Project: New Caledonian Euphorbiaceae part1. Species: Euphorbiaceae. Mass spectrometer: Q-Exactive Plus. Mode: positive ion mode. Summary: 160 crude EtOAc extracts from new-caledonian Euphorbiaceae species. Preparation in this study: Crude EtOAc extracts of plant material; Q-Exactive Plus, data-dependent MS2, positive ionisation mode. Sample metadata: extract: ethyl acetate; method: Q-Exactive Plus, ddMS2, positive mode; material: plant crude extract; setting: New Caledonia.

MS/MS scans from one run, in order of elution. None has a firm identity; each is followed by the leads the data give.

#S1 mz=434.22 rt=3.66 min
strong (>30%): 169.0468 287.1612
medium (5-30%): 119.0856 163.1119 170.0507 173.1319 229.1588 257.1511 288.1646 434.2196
Fragments with one fitting formula: 173.1319 C13H17+, 163.1119 C11H15O+, 119.0856 C9H11+. No formula scored well. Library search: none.

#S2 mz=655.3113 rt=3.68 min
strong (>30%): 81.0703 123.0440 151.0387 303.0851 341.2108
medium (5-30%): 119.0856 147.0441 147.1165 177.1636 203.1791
Fragments with one fitting formula: 147.1165 C11H15+, 123.0440 C7H7O2+, 119.0856 C9H11+, 81.0703 C6H9+. No formula scored well. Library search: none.

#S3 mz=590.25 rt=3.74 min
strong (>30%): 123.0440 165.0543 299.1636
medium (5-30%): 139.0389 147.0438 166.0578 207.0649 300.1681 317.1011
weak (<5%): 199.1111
No formula scored well. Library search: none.

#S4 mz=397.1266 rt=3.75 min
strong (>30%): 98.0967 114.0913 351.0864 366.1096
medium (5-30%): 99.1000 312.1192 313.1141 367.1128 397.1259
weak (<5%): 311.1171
Fragments with one fitting formula: 98.0967 C6H12N+. No formula scored well. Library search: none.

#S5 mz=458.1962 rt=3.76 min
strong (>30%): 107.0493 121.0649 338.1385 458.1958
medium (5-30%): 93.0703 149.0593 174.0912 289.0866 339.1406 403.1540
Fragments with one fitting formula: 121.0649 C8H9O+, 107.0493 C7H7O+, 93.0703 C7H9+. No formula scored well. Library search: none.

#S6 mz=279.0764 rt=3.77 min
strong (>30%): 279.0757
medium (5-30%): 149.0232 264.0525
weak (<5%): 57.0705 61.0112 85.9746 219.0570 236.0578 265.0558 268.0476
No formula scored well. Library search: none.

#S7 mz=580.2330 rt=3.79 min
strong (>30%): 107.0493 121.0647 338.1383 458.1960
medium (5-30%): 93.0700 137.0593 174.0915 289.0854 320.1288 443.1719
Fragments with one fitting formula: 107.0493 C7H7O+, 93.0700 C7H9+. No formula scored well. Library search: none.

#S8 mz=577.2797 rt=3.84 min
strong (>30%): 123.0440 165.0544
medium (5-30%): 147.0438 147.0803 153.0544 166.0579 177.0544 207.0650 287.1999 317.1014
Fragments with one fitting formula: 123.0440 C7H7O2+. No formula scored well. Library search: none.

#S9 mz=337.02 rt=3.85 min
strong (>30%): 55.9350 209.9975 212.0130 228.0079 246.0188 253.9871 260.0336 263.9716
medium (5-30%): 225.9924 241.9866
Likely iron adduct ion: FeC11H16NO6Na+.

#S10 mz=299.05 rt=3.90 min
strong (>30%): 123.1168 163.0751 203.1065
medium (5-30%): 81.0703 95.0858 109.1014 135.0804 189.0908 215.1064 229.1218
Fragments with one fitting formula: 95.0858 C7H11+, 81.0703 C6H9+. No formula scored well. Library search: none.

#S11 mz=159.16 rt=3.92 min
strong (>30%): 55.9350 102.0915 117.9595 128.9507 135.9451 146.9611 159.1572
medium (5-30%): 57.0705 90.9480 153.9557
Fragments with one fitting formula: 102.0915 C5H12NO+. No formula scored well. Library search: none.

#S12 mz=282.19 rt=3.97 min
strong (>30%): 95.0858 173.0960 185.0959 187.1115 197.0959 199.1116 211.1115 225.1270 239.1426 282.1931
Fragments with one fitting formula: 95.0858 C7H11+. No formula scored well. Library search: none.

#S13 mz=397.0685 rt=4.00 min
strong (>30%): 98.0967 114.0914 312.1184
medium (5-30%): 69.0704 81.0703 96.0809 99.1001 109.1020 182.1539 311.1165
Fragments with one fitting formula: 114.0914 C6H12NO+, 109.1020 C8H13+, 98.0967 C6H12N+, 96.0809 C6H10N+, 81.0703 C6H9+, 69.0704 C5H9+. No formula scored well. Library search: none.

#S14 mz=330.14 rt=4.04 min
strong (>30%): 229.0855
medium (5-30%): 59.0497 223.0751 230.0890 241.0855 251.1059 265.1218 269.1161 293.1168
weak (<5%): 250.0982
Likely calcium adduct ion: CaC14H28NO3S+.

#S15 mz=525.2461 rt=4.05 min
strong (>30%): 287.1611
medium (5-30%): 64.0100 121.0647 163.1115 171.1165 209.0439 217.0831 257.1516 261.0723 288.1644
Fragments with one fitting formula: 171.1165 C13H15+. No formula scored well. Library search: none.

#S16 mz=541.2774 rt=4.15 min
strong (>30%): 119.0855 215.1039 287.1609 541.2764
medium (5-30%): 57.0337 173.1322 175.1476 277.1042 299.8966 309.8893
Fragments with one fitting formula: 173.1322 C13H17+, 119.0855 C9H11+, 57.0337 C3H5O+. No formula scored well. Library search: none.

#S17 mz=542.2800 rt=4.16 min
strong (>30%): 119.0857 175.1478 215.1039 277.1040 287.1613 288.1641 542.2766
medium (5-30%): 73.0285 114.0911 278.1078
Ion C29H42NaO8+, likely [M+Na]+ of C29H42O8; structure open. What was isolated is the M+1 isotope of that ion.

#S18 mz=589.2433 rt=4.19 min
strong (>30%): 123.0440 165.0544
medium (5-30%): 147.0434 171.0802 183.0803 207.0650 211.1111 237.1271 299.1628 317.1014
Fragments with one fitting formula: 123.0440 C7H7O2+. No formula scored well. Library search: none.

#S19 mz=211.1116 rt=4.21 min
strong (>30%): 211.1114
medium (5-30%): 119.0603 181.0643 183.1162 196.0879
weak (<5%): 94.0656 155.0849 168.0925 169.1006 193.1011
Fragments with one fitting formula: 169.1006 C13H13+. No formula scored well. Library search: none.

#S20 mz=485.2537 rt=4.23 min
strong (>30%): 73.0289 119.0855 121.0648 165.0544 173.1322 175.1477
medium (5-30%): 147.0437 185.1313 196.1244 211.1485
Fragments with one fitting formula: 173.1322 C13H17+, 121.0648 C8H9O+, 119.0855 C9H11+, 73.0289 C3H5O2+. No formula scored well. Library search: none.

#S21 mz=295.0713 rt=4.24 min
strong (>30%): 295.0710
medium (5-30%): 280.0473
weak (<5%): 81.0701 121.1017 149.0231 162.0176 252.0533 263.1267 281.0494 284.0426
Fragments with one fitting formula: 81.0701 C6H9+. No formula scored well. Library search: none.

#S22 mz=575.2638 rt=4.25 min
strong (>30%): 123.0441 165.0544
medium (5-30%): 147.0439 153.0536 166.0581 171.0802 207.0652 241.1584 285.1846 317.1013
Fragments with one fitting formula: 123.0441 C7H7O2+. No formula scored well. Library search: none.

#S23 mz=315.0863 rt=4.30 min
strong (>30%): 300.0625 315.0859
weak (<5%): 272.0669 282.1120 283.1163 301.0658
No formula scored well. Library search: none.

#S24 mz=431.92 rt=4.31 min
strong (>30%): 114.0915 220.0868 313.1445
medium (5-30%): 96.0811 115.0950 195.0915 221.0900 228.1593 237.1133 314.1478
Fragments with one fitting formula: 114.0915 C6H12NO+, 96.0811 C6H10N+. No formula scored well. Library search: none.

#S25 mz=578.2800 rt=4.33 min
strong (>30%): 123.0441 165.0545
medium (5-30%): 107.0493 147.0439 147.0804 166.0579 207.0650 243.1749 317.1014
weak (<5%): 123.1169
Fragments with one fitting formula: 123.0441 C7H7O2+, 107.0493 C7H7O+. No formula scored well. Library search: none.

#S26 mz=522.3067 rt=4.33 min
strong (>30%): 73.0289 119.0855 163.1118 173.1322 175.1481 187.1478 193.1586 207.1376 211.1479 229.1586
Fragments with one fitting formula: 173.1322 C13H17+, 163.1118 C11H15O+, 119.0855 C9H11+, 73.0289 C3H5O2+. No formula scored well. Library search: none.

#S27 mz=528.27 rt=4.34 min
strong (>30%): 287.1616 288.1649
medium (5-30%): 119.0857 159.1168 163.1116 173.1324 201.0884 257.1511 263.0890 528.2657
Fragments with one fitting formula: 173.1324 C13H17+, 159.1168 C12H15+, 119.0857 C9H11+. No formula scored well. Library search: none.

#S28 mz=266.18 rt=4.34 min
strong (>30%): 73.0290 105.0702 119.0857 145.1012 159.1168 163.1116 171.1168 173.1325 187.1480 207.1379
No formula scored well. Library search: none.

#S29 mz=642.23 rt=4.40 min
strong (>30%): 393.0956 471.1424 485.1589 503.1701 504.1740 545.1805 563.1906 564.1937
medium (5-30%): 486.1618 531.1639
Ion formula probably C33H37O13+. What was isolated is the M+1 isotope of that ion.

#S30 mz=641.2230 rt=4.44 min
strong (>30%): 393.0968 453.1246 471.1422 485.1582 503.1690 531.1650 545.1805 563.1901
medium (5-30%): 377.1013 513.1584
No formula scored well. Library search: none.

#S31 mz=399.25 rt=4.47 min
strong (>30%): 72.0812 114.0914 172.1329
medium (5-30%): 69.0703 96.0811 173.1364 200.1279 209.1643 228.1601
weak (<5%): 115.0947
Fragments with one fitting formula: 114.0914 C6H12NO+, 96.0811 C6H10N+, 72.0812 C4H10N+, 69.0703 C5H9+. No formula scored well. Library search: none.

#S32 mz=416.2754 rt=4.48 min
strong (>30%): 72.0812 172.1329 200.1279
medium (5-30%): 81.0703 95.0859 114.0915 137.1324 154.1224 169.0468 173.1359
Fragments with one fitting formula: 137.1324 C10H17+, 114.0915 C6H12NO+, 95.0859 C7H11+, 81.0703 C6H9+, 72.0812 C4H10N+. No formula scored well. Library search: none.

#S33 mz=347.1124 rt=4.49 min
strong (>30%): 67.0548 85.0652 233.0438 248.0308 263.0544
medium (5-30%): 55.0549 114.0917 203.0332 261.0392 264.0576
Fragments with one fitting formula: 114.0917 C6H12NO+, 85.0652 C5H9O+, 67.0548 C5H7+, 55.0549 C4H7+. No formula scored well. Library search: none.

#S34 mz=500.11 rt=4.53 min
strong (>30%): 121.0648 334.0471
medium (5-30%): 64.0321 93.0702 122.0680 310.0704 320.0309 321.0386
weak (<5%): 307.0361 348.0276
Fragments with one fitting formula: 121.0648 C8H9O+, 93.0702 C7H9+. No formula scored well. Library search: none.
